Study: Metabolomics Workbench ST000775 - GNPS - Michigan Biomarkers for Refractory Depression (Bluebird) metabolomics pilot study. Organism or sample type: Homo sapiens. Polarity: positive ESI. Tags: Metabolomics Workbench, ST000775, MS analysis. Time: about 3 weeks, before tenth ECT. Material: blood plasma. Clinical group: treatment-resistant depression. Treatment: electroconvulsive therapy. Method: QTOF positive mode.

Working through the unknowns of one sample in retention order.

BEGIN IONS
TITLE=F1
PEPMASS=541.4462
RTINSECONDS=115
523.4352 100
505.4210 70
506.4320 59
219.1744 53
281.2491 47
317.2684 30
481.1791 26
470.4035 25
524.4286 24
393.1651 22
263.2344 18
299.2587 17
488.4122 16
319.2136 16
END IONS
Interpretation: Best ion formula, uncertain: C32H61O6+. A better scan would help confirm this.
Peaks: 523.4352 C32H59O5+ loss of H2O; 506.4320 C32H58O4+•; 319.2136 C16H31O6+; 317.2684 C18H37O4+; 299.2587 C18H35O3+; 281.2491 C18H33O2+; 219.1744 C15H23O+

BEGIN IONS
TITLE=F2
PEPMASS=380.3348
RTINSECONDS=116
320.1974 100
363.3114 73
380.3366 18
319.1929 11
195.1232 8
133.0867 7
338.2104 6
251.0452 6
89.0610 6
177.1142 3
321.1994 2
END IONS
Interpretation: Composition C20H46NO5+; not identified further. Some main peaks are unassigned, so the spectrum may be mixed.

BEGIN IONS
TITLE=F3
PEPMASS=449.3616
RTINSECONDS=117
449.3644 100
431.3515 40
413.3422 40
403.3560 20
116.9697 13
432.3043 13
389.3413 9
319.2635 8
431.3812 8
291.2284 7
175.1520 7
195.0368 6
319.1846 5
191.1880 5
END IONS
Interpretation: Likely formula C28H48O4 ([M+H]+, ion C28H49O4+).
Peaks: 449.3644 C28H49O4+ (precursor); 431.3515 C28H47O3+ loss of H2O; 413.3422 C28H45O2+ loss of 2 H2O; 403.3560 C27H47O2+ loss of CH2O2; 389.3413 C26H45O2+ loss of C2H4O2; 319.2635 C21H35O2+
Possible structures for C28H48O4 [M+H]+ (probability): CCOC(=O)CCC(C)C1CCC2C3C(O)C(CC)C4CC(O)CCC4(C)C3CCC12C, p=7%; CCCC1C(O)C2C3CCC(C(C)CCC(=O)OC)C3(C)CCC2C2(C)CCC(O)CC12, p=4%; COC(=O)CCC(C)C1CCC2C3C(O)CC4CC(C(C)C)CCC4(C)C3CC(O)C12C, p=3%; other, p=86%

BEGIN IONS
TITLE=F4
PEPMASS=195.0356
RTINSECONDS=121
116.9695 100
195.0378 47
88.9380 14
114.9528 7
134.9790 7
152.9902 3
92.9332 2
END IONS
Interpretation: Reads as inorganic or metal-containing ion.

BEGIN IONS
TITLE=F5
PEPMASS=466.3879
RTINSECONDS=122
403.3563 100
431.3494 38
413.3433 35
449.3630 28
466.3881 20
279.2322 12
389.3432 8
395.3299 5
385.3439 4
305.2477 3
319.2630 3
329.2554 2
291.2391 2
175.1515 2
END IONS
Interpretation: A weak lead: FA 28:4;O2, C28H48O4, [M+NH4]+.
Peaks: 466.3881 C28H52NO4+ (precursor); 449.3630 C28H49O4+ loss of NH3; 413.3433 C28H45O2+ loss of 2 H2O + NH3; 403.3563 C27H47O2+ loss of CH5NO2; 395.3299 C28H43O+ loss of H9NO3; 389.3432 C26H45O2+ loss of C2H7NO2; 279.2322 C18H31O2+

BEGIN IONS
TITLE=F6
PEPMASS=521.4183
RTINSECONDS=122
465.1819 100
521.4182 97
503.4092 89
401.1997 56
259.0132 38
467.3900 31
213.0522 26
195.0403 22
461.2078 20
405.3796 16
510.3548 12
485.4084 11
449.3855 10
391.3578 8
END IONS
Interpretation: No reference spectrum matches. No formula scored well. Mass differences fit H2O to 503.4092, 3 H2O to 467.3900.

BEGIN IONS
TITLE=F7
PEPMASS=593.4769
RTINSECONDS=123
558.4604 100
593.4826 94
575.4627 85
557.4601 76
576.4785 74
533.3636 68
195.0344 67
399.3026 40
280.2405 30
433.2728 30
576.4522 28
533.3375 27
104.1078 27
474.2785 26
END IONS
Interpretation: Best ion formula, uncertain: C36H65O6+.

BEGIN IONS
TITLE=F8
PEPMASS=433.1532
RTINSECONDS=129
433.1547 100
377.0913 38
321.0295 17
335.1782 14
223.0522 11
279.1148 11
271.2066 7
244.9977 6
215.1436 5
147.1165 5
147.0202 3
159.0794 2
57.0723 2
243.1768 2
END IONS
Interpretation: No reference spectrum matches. No formula scored well. Mass differences fit C4H8 to 377.0913, H3PO4 to 335.1782. Fragments with one fitting formula: 147.1165 C11H15+.

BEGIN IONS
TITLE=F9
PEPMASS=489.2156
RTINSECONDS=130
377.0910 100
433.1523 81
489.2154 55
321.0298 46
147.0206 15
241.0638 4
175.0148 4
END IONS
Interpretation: Best ion formula, uncertain: C23H39O7P2+. Another ion of the same compound would help confirm this.
Peaks: 489.2154 C23H39O7P2+ (precursor); 433.1523 C19H31O7P2+ loss of C4H8; 377.0910 C15H23O7P2+; 321.0298 C11H15O7P2+; 147.0206 C5H8O3P+

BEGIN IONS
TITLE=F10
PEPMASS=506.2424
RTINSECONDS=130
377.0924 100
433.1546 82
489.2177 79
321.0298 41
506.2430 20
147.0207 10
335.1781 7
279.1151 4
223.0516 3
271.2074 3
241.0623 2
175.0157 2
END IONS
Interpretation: Likely formula C23H38O7P2 ([M+NH4]+, ion C23H42NO7P2+).
Peaks: 506.2430 C23H42NO7P2+ (precursor); 489.2177 C23H39O7P2+ loss of NH3; 433.1546 C19H31O7P2+ loss of C4H11N; 377.0924 C15H23O7P2+; 335.1781 C19H28O3P+; 321.0298 C11H15O7P2+; 147.0207 C5H8O3P+
Possible structures for C23H38O7P2 [M+NH4]+ (probability): CC(C)(C)c1cc(C(C)(C)C)c(OP2OCC3(CO2)COP(=O)(O)OC3)c(C(C)(C)C)c1 (in silico), p=18%; other, p=82%

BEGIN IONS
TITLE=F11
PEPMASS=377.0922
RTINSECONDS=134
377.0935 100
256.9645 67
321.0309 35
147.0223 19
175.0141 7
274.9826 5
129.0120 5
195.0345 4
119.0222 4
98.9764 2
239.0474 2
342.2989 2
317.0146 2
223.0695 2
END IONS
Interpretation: Probably not a sample metabolite as such: iron adduct ion, FeC17H23NO5+.

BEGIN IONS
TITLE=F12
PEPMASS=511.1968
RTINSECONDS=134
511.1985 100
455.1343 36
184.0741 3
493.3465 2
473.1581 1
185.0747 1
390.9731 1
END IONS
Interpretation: Likely formula C23H38O7P2 ([M+Na]+, ion C23H38NaO7P2+). Another ion of the same compound would help confirm this.
Peaks: 511.1985 C23H38NaO7P2+ (precursor); 455.1343 C19H30NaO7P2+ loss of C4H8

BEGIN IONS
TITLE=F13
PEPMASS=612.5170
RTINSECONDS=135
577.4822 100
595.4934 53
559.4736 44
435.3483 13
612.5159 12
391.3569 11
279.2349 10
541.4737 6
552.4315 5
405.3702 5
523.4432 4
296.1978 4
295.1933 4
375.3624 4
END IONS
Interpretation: Likely formula C36H66O6 ([M+NH4]+, ion C36H70NO6+).
Peaks: 612.5159 C36H70NO6+ (precursor); 595.4934 C36H67O6+ loss of NH3; 577.4822 C36H65O5+ loss of H2O + NH3; 559.4736 C36H63O4+ loss of 2 H2O + NH3; 391.3569 C26H47O2+

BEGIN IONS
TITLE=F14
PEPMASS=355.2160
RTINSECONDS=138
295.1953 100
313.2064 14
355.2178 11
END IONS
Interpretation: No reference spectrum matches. Formula candidates: C22H28FN2O+ (score 0.25, explains 87%). Mass differences fit C2H2O to 313.2064, C2H4O2 to 295.1953.

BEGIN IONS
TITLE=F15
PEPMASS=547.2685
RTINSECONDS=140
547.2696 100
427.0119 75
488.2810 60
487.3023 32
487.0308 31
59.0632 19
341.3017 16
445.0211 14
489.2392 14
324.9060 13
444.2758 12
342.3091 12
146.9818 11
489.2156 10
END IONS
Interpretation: Best ion formula, uncertain: C25H45N2O7P2+. Another ion of the same compound would help confirm this.

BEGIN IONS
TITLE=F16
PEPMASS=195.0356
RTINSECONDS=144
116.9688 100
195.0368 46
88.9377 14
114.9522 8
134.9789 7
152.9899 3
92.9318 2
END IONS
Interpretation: Reads as inorganic or metal-containing ion.

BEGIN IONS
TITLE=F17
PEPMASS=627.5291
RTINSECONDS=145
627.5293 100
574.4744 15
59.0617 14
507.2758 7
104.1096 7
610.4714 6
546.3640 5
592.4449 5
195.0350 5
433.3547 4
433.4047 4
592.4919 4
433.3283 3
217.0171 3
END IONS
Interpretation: Best ion formula, uncertain: C36H71N2O6+. Another ion of the same compound would help confirm this.

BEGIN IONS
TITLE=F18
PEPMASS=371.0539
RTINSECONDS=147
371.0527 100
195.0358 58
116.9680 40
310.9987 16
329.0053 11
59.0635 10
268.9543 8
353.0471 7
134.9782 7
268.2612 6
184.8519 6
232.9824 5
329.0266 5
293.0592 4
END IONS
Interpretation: Reads as metal adduct ion.

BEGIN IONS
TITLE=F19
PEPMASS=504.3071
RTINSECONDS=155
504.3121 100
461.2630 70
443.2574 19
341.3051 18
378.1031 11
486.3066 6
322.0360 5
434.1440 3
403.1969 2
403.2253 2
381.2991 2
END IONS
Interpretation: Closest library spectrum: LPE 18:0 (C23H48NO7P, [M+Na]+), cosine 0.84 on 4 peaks; too weak to name it. Formula candidates: C23H48NNaO7P+ (score 0.13, explains 60%).

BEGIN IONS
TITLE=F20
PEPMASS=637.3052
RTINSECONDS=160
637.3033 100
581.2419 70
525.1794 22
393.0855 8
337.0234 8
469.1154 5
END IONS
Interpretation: Best ion formula, uncertain: C33H51O8P2+. Another ion of the same compound would help confirm this.
Peaks: 637.3033 C33H51O8P2+ (precursor); 581.2419 C29H43O8P2+ loss of C4H8; 525.1794 C25H35O8P2+; 393.0855 C15H23O8P2+; 337.0234 C11H15O8P2+

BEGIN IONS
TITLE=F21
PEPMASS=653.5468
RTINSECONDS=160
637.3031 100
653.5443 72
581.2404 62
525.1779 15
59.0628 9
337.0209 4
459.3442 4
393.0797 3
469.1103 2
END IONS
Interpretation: Best ion formula, uncertain: C38H73N2O6+. Another ion of the same compound would help confirm this. Some main peaks are unassigned, so the spectrum may be mixed.

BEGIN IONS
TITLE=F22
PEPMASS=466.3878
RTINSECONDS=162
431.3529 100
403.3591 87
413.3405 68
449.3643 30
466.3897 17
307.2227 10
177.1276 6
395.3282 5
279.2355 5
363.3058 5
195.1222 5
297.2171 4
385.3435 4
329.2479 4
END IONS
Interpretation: Best ion formula, uncertain: C28H52NO4+. Another ion of the same compound would help confirm this.
Peaks: 466.3897 C28H52NO4+ (precursor); 449.3643 C28H49O4+ loss of NH3; 431.3529 C28H47O3+ loss of H2O + NH3; 413.3405 C28H45O2+ loss of 2 H2O + NH3; 403.3591 C27H47O2+ loss of CH5NO2; 363.3058 C27H39+; 177.1276 C12H17O+

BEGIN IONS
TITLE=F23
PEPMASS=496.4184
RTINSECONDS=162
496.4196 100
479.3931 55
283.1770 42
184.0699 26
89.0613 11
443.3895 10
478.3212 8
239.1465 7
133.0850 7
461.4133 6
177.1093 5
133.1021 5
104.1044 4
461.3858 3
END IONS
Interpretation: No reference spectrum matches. No formula scored well. Mass differences fit NH3 to 479.3931. Fragments with one fitting formula: 133.1021 C10H13+.

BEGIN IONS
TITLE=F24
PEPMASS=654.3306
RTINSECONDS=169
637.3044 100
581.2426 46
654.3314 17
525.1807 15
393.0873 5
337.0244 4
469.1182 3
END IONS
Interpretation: [M+NH4]+ of C33H50O8P2; best candidate, uncertain: CC(C)(C)c1ccc(OP2(=O)OCC3(CO2)COP(=O)(Oc2ccc(C(C)(C)C)cc2C(C)(C)C)OC3)c(C(C)(C)C)c1.
Peaks: 654.3314 C33H54NO8P2+ (precursor); 637.3044 C33H51O8P2+ loss of NH3; 581.2426 C29H43O8P2+ loss of C4H11N; 525.1807 C25H35O8P2+; 393.0873 C15H23O8P2+; 337.0244 C11H15O8P2+
Possible structures for C33H50O8P2 [M+NH4]+ (probability): CC(C)(C)c1ccc(OP2(=O)OCC3(CO2)COP(=O)(Oc2ccc(C(C)(C)C)cc2C(C)(C)C)OC3)c(C(C)(C)C)c1, p=63%; other, p=37%

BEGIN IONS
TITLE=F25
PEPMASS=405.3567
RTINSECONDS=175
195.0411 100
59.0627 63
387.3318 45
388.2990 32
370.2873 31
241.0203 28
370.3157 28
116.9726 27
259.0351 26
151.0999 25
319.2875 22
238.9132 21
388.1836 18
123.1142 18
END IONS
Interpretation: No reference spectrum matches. No formula scored well.

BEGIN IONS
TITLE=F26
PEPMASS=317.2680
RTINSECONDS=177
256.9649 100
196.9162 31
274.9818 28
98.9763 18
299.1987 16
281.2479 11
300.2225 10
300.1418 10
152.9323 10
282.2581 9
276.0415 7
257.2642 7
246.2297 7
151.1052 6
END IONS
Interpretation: Best ion formula, uncertain: C18H37O4+. A better scan would help confirm this. Some main peaks are unassigned, so the spectrum may be mixed.

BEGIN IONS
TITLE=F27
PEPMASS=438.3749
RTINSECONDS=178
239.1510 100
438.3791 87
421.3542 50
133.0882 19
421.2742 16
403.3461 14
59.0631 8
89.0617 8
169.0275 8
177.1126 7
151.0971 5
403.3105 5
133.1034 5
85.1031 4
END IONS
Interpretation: Likely formula C23H48O6 ([M+NH4]+, ion C23H52NO6+). Class: Organooxygen compounds. A better scan would help confirm this.
Peaks: 438.3791 C23H52NO6+ (precursor); 421.3542 C23H49O6+ loss of NH3; 239.1510 C10H23O6+; 151.0971 C6H15O4+
Possible structures for C23H48O6 [M+NH4]+ (probability): 2-[2-[2-[2-(2-tridecoxyethoxy)ethoxy]ethoxy]ethoxy]ethanol, CCCCCCCCCCCCCOCCOCCOCCOCCOCCO, p=31%; other, p=69%

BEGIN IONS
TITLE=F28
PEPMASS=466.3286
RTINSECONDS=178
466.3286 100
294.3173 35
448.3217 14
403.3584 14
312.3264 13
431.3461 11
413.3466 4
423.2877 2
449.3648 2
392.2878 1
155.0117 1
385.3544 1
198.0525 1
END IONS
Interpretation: Likely the lipid LPE O-18:1 (C23H48NO6P, [M+H]+).
Peaks: 466.3286 C23H49NO6P+ (precursor); 448.3217 C23H47NO5P+ loss of H2O; 423.2877 C21H44O6P+ loss of C2H5N; 312.3264 C20H42NO+; 294.3173 C20H40N+

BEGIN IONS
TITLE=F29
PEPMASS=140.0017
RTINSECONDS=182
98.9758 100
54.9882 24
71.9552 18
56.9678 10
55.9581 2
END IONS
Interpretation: Reads as inorganic or metal-containing ion.
